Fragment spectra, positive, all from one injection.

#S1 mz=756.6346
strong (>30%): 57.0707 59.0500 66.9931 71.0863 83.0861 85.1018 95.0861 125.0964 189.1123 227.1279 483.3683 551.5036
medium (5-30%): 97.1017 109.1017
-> Ion C44H86NO8+, likely [M+NH4]+ of C44H82O8; structure open. Class: Glycerolipids. Retention time: 1760 s.
Fragment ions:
- 57.0707 = C4H9+
- 59.0500 = C3H7O+
- 71.0863 = C5H11+
- 83.0861 = C6H11+
- 85.1018 = C6H13+
- 95.0861 = C7H11+
- 97.1017 = C7H13+
- 109.1017 = C8H13+
- 125.0964 = C8H13O+
- 189.1123 = C9H17O4+
- 227.1279 = C12H19O4+
- 483.3683 = C28H51O6+
- 551.5036 = C35H67O4+
Candidates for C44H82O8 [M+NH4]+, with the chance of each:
- CCCCCCCCCCCCCCCC(=O)OCC(COC(=O)CCCCCCCCCCCCCCC)OC(=O)CC(C)CCC(C)C(=O)O: 0.05
- not listed: 0.95

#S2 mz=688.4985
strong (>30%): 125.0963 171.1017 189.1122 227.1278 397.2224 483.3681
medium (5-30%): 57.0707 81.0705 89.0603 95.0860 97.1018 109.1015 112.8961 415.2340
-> Tentative composition C37H70NO10+. Retention time: 1761 s.
Fragment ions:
- 57.0707 = C4H9+
- 81.0705 = C6H9+
- 95.0860 = C7H11+
- 97.1018 = C7H13+
- 109.1015 = C8H13+
- 125.0963 = C8H13O+
- 171.1017 = C9H15O3+
- 189.1122 = C9H17O4+
- 227.1278 = C12H19O4+
- 415.2340 = C21H35O8+

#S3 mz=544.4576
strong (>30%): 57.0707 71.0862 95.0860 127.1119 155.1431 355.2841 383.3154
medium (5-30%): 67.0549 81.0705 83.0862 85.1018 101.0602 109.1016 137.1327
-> Composition C31H62NO6+; not identified further. Class: Glycerolipids. Retention time: 1763 s.
Fragment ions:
- 57.0707 = C4H9+
- 67.0549 = C5H7+
- 71.0862 = C5H11+
- 81.0705 = C6H9+
- 83.0862 = C6H11+
- 85.1018 = C6H13+
- 95.0860 = C7H11+
- 101.0602 = C5H9O2+
- 109.1016 = C8H13+
- 127.1119 = C8H15O+
- 137.1327 = C10H17+
- 155.1431 = C10H19O+

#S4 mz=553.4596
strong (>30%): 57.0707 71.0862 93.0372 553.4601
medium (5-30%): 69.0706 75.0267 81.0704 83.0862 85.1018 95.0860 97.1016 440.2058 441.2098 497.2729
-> Fragments with one fitting formula: 97.1016 C7H13+, 95.0860 C7H11+, 85.1018 C6H13+, 83.0862 C6H11+, 81.0704 C6H9+, 71.0862 C5H11+, 69.0706 C5H9+. Retention time: 1764 s.

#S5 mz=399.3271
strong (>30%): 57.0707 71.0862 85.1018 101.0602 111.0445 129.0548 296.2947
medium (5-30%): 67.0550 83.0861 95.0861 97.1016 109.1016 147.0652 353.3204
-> Fragments with one fitting formula: 129.0548 C6H9O3+, 111.0445 C6H7O2+, 109.1016 C8H13+, 101.0602 C5H9O2+, 97.1016 C7H13+, 95.0861 C7H11+, 85.1018 C6H13+, 83.0861 C6H11+, 71.0862 C5H11+, 67.0550 C5H7+. Retention time: 1764 s.

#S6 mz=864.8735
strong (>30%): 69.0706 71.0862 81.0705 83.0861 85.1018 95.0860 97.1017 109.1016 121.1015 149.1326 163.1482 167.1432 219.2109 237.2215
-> Fragments with one fitting formula: 163.1482 C12H19+, 149.1326 C11H17+, 121.1015 C9H13+, 109.1016 C8H13+, 97.1017 C7H13+, 95.0860 C7H11+, 85.1018 C6H13+, 83.0861 C6H11+, 81.0705 C6H9+, 71.0862 C5H11+, 69.0706 C5H9+. Retention time: 1767 s.

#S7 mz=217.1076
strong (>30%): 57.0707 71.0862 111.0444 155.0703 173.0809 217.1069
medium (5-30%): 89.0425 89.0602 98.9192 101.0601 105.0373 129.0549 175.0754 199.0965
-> [M+H]+ of C10H16O5; best candidate, uncertain: Lactone G (AA-DEG), O=C1CCCCC(=O)OCCOCCO1. A better scan would help confirm this. Retention time: 1767 s.
Fragment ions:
- 57.0707 = C4H9+
- 71.0862 = C5H11+
- 89.0602 = C4H9O2+
- 101.0601 = C5H9O2+
- 111.0444 = C6H7O2+
- 129.0549 = C6H9O3+
- 155.0703 = C8H11O3+
- 173.0809 = C8H13O4+
- 199.0965 = C10H15O4+
- 217.1069 = C10H17O5+ precursor
Candidates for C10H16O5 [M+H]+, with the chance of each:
- Lactone G (AA-DEG), O=C1CCCCC(=O)OCCOCCO1: 0.54
- not listed: 0.46

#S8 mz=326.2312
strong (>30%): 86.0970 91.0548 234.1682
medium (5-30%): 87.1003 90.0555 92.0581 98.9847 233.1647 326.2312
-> Fragments with one fitting formula: 91.0548 C7H7+, 90.0555 C3H8NO2+, 86.0970 C5H12N+. Retention time: 1767 s.

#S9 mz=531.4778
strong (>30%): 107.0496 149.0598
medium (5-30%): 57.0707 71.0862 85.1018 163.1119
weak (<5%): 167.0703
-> Likely Irganox 1076, CCCCCCCCCCCCCCCCCCOC(=O)CCc1cc(C(C)(C)C)c(O)c(C(C)(C)C)c1 or a close isomer (C35H62O3, [M+H]+). Class: Fatty Acyls. Retention time: 1770 s.
Fragment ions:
- 57.0707 = C4H9+
- 71.0862 = C5H11+
- 85.1018 = C6H13+
- 107.0496 = C7H7O+
- 149.0598 = C9H9O2+
- 163.1119 = C11H15O+
- 167.0703 = C9H11O3+
Candidates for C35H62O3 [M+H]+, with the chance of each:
- Irganox 1076, CCCCCCCCCCCCCCCCCCOC(=O)CCc1cc(C(C)(C)C)c(O)c(C(C)(C)C)c1: 0.77
- octadecyl 3-[3,5-di(butan-2-yl)-4-hydroxyphenyl]propanoate, CCCCCCCCCCCCCCCCCCOC(=O)CCc1cc(C(C)CC)c(O)c(C(C)CC)c1: 0.04
- not listed: 0.19

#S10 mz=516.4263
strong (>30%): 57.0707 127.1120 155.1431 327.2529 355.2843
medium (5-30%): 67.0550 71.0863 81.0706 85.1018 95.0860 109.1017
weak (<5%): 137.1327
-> Composition C29H58NO6+; not identified further. Class: Glycerolipids. Retention time: 1773 s.
Fragment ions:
- 57.0707 = C4H9+
- 67.0550 = C5H7+
- 71.0863 = C5H11+
- 81.0706 = C6H9+
- 85.1018 = C6H13+
- 95.0860 = C7H11+
- 109.1017 = C8H13+
- 127.1120 = C8H15O+
- 137.1327 = C10H17+
- 155.1431 = C10H19O+

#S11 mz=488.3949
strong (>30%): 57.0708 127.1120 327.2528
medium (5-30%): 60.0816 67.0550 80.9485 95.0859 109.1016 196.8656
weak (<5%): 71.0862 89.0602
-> Tentative composition C27H54NO6+. Retention time: 1773 s.
Fragment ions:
- 57.0708 = C4H9+
- 67.0550 = C5H7+
- 71.0862 = C5H11+
- 95.0859 = C7H11+
- 109.1016 = C8H13+
- 127.1120 = C8H15O+

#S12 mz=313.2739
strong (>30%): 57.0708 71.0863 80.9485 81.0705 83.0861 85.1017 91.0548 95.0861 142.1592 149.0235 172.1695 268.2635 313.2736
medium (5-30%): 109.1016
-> Composition C19H37O3+; not identified further. Retention time: 1774 s.
Fragment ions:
- 57.0708 = C4H9+
- 71.0863 = C5H11+
- 81.0705 = C6H9+
- 83.0861 = C6H11+
- 85.1017 = C6H13+
- 91.0548 = C7H7+
- 95.0861 = C7H11+
- 109.1016 = C8H13+
- 313.2736 = C19H37O3+ precursor

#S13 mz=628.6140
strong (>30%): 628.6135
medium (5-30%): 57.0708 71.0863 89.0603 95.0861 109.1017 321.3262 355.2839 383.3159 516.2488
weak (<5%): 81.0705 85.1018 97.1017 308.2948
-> Fragments with one fitting formula: 109.1017 C8H13+, 97.1017 C7H13+, 95.0861 C7H11+, 89.0603 C4H9O2+, 85.1018 C6H13+, 81.0705 C6H9+, 71.0863 C5H11+. Retention time: 1774 s.

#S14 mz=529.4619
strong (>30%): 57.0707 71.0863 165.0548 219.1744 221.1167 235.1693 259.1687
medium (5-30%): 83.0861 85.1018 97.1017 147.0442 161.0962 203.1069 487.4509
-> Tentative composition C35H61O3+. Retention time: 1777 s.
Fragment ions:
- 57.0707 = C4H9+
- 71.0863 = C5H11+
- 83.0861 = C6H11+
- 85.1018 = C6H13+
- 97.1017 = C7H13+
- 147.0442 = C9H7O2+
- 161.0962 = C11H13O+
- 165.0548 = C9H9O3+
- 203.1069 = C13H15O2+
- 219.1744 = C15H23O+
- 235.1693 = C15H23O2+
Candidates, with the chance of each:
- CCCCCCCCCCCCCCCCCCOC(=O)CC(O)c1cc(C(C)(C)C)c(O)c(C(C)(C)C)c1 as [M+H-H2O]+: 0.30
- CCCCCCCCCCCCCCCCCCOC(=O)C=Cc1cc(C(C)(C)C)c(O)c(C(C)(C)C)c1 as [M+H]+: 0.12
- not listed: 0.58

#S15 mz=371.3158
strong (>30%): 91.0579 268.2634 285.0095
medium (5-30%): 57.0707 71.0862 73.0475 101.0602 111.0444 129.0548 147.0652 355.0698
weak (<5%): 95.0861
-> Ion C22H43O4+, likely [M+H]+ of C22H42O4; structure open. Retention time: 1780 s.

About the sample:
Study organism: Bathymodiolus antarcticus|1684310
Acquired on: Q Exactive
Preparation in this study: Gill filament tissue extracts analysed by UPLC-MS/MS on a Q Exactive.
Sample metadata: material: gill filament
Project: MetaboLights MTBLS746 - GNPS Spatial metabolomics of in situ, host-microbe interactions (UPLC-MS/MS assay)
Accession: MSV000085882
